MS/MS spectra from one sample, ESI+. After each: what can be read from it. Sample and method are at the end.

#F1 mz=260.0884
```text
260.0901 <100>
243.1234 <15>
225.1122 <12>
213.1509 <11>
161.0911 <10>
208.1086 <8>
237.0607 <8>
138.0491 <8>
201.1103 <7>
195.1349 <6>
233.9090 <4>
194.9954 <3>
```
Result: Tentative composition C12H15NNaO4+. This ion alone may not settle the call. Retention time: 176 s.

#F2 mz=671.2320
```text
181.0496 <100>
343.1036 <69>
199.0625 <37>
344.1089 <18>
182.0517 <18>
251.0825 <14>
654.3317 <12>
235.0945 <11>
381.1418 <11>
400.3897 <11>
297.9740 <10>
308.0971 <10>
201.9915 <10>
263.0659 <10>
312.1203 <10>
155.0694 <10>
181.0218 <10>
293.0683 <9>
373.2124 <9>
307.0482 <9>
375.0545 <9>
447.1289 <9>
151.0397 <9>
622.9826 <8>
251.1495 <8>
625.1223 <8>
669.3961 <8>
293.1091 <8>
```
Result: Likely formula C34H38O14 ([M+H]+, ion C34H39O14+). This scan alone may not settle the call. (p = 0.70). Retention time: 216 s.
Fragment ions: 447.1289 = C22H23O10+ | 375.0545 = C14H15O12+ | 343.1036 = C15H19O9+ | 307.0482 = C7H15O13+ | 251.1495 = C11H23O6+ | 235.0945 = C13H15O4+ | 181.0496 = C9H9O4+ | 155.0694 = C8H11O3+ | 151.0397 = C8H7O3+

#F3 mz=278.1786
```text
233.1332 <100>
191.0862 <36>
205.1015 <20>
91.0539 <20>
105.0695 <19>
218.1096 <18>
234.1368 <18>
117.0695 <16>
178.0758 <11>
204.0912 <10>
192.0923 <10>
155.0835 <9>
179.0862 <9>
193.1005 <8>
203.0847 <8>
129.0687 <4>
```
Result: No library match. No confident formula. Retention time: 252 s.

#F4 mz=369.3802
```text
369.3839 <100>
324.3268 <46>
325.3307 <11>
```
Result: Likely Stearamidopropyl dimethylamine, CCCCCCCCCCCCCCCCCC(=O)NCCCN(C)C or a close isomer (C23H48N2O, [M+H]+). Likely class: Fatty Acyls. (p = 0.80). Retention time: 381 s.
Chance of each structure for C23H48N2O [M+H]+: Stearamidopropyl dimethylamine, CCCCCCCCCCCCCCCCCC(=O)NCCCN(C)C (0.80) | none of these (0.20)
Fragment ions: 369.3839 = C23H49N2O+ precursor | 324.3268 = C21H42NO+ (loss of C2H7N)

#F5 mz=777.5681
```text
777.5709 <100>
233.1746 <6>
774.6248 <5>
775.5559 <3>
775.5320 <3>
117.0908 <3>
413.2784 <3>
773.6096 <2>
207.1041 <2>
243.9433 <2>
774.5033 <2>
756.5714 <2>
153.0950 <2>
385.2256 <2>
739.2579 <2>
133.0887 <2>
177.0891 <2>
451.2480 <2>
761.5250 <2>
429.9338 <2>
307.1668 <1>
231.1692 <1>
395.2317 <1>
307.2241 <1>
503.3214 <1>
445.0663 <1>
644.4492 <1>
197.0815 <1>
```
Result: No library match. No confident formula. Retention time: 494 s.

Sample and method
Sample origin: Homo sapiens
Acquired on: maXis
Preparation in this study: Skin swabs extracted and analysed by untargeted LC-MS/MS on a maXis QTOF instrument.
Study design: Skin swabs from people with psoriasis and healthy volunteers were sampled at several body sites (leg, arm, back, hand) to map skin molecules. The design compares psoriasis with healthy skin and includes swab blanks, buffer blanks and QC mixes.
Material: skin swab
Clinical group: healthy
Project: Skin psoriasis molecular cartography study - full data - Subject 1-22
Tags: Skin, Psoriasis
